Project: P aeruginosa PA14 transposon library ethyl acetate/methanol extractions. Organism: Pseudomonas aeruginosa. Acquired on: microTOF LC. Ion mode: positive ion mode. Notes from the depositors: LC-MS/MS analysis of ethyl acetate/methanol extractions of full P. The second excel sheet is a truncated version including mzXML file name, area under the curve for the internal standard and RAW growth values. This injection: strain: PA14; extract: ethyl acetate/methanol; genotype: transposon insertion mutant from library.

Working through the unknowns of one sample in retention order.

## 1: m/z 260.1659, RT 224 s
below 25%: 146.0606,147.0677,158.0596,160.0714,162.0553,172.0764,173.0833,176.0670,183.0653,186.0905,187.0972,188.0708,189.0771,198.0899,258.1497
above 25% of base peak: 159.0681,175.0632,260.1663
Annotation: Reads as calcium adduct ion (CaC15H26N+). Confidence 0.70.

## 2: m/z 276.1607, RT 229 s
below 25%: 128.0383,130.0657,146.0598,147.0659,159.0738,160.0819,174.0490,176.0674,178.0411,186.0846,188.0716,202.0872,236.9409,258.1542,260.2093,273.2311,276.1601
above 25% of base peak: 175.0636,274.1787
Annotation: Best ion formula, uncertain: C16H22NO3+. This scan alone may not settle the call. Much of the strong signal is not assigned to this ion.

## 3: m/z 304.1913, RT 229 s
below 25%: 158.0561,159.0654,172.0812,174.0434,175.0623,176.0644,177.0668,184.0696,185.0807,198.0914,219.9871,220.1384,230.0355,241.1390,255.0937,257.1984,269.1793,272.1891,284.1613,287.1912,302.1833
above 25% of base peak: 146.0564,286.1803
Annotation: The ion is C18H26NO3+. This scan alone may not settle the call. Much of the strong signal is not assigned to this ion.

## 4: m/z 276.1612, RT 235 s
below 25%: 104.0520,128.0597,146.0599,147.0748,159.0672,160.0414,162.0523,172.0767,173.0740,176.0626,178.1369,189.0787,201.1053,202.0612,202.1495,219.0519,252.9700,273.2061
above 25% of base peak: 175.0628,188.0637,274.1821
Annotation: Ion C16H22NO3+, likely [M+H]+ of C16H21NO3; structure open. Much of the strong signal is not assigned to this ion.

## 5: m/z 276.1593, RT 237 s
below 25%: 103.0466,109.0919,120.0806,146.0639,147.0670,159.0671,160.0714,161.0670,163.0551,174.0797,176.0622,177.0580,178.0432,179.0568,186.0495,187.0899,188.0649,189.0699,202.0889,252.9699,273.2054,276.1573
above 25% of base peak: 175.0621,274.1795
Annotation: Best ion formula, uncertain: C16H22NO3+. Confidence 0.64.
Peak assignments: 276.1573 C16H22NO3+ precursor; 163.0551 C13H7+ (loss of C3H15NO3); 120.0806 C8H10N+ (loss of C8H12O3)

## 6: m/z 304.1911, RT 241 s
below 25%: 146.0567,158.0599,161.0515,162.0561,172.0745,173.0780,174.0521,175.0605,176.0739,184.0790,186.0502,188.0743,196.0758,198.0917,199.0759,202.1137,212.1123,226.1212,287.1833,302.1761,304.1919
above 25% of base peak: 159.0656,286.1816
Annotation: The ion is C18H26NO3+.

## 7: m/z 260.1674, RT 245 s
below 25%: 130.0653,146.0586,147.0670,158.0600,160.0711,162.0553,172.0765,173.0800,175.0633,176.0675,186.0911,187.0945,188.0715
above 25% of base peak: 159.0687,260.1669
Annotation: Reads as calcium adduct ion (CaC15H26N+). Confidence 0.70.

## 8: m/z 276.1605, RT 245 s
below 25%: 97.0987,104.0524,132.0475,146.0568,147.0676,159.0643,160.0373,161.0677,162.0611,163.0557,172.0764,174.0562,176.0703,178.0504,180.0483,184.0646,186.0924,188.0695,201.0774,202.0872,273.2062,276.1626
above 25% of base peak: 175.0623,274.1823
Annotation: Ion C16H22NO3+, likely [M+H]+ of C16H21NO3; structure open. Much of the strong signal is not assigned to this ion.

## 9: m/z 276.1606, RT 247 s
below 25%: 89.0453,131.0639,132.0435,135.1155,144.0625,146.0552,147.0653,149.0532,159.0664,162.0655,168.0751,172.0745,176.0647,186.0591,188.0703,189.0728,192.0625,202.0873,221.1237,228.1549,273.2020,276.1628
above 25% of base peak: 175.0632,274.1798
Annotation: Ion C16H22NO3+, likely [M+H]+ of C16H21NO3; structure open. Class: Quinolines and derivatives. This scan alone may not settle the call. Confidence 0.84.
Ranked candidates: 2-heptyl-1,3-dihydroxyquinolin-4-one, CCCCCCCc1c(O)c(=O)c2ccccc2n1O as [M+H]+: 13%; 1-hydroxy-2-(7-hydroxyheptyl)quinolin-1-ium-4-ol, OCCCCCCCc1cc(O)c2ccccc2[n+]1O as [M+H]+: 10%; 3-hydroxy-2-(7-hydroxyheptyl)-1H-quinolin-4-one, OCCCCCCCc1nc2ccccc2c(O)c1O as [M+H]+ (in silico): 9%; other: 68%
Peak assignments: 202.0873 C12H12NO2+ (loss of C4H10O); 188.0703 C11H10NO2+ (loss of C5H12O); 172.0745 C11H10NO+ (loss of C5H12O2); 135.1155 C10H15+ (loss of C6H7NO3); 132.0435 C8H6NO+ (loss of C8H16O2)

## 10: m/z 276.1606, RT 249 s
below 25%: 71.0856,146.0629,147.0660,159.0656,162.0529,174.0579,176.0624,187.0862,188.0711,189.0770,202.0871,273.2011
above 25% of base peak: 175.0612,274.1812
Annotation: The ion is C16H22NO3+. This scan alone may not settle the call. Much of the strong signal is not assigned to this ion.

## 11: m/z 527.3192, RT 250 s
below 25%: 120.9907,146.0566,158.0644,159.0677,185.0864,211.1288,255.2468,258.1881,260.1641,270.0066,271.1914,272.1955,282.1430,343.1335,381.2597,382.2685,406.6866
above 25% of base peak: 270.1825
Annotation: [M+Na]+ of C26H48O9; a weak lead is Rha-C10-C10, CCCCCCCC(CC(=O)O)OC(=O)CC(CCCCCCC)OC1OC(C)C(O)C(O)C1O or something close to it. Confidence 0.56.
Ranked candidates for C26H48O9 [M+Na]+: Rha-C10-C10, CCCCCCCC(CC(=O)O)OC(=O)CC(CCCCCCC)OC1OC(C)C(O)C(O)C1O: 56%; other: 44%
Peak assignments: 381.2597 C20H38NaO5+ (loss of C6H10O4); 343.1335 C14H24NaO8+ (loss of C12H24O); 271.1914 C15H27O4+; 211.1288 C10H20NaO3+

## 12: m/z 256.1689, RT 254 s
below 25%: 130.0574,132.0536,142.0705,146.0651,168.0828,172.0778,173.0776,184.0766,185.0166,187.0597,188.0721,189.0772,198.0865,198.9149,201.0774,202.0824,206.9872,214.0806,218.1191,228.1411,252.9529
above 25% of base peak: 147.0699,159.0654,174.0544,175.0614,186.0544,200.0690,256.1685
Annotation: Best ion formula, uncertain: C17H22NO+. This scan alone may not settle the call. Much of the strong signal is not assigned to this ion.

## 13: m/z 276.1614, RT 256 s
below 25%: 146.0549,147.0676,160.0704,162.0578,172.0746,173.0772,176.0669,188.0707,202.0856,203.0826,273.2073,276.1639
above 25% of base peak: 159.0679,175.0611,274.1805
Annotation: Ion C16H22NO3+, likely [M+H]+ of C16H21NO3; structure open. Class: Quinolines and derivatives. This scan alone may not settle the call. Confidence 0.83.
Ranked candidates: 2-heptyl-1,3-dihydroxyquinolin-4-one, CCCCCCCc1c(O)c(=O)c2ccccc2n1O as [M+H]+: 13%; 1-hydroxy-2-(7-hydroxyheptyl)quinolin-1-ium-4-ol, OCCCCCCCc1cc(O)c2ccccc2[n+]1O as [M+H]+: 10%; 3-hydroxy-2-(7-hydroxyheptyl)-1H-quinolin-4-one, OCCCCCCCc1nc2ccccc2c(O)c1O as [M+H]+ (in silico): 9%; other: 68%
Peak assignments: 202.0856 C12H12NO2+ (loss of C4H10O); 188.0707 C11H10NO2+ (loss of C5H12O); 172.0746 C11H10NO+ (loss of C5H12O2)

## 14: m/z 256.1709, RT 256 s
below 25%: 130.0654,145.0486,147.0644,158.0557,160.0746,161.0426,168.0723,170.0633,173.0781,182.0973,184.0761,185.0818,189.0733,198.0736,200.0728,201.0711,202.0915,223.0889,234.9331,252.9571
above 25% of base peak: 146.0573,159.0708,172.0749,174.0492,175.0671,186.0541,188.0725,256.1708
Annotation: Reads as calcium adduct ion (CaC13H28O2+). Confidence 0.89.

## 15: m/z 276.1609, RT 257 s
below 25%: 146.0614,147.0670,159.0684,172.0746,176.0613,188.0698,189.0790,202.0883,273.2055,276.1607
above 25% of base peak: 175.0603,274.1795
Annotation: Ion C16H22NO3+, likely [M+H]+ of C16H21NO3; structure open. Much of the strong signal is not assigned to this ion.
